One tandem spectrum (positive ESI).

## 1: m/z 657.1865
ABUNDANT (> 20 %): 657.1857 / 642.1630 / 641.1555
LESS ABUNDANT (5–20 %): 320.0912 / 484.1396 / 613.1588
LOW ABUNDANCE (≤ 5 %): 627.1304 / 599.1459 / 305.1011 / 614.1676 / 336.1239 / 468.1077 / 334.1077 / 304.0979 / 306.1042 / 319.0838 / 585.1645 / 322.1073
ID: Tentative formulas, best first: C38H29N2O9+ (score 0.15, explains 93%). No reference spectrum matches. Collision energy 27.5.

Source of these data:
Species named by the depositors: Coptis chinensis
Acquired on: Q Exactive
Data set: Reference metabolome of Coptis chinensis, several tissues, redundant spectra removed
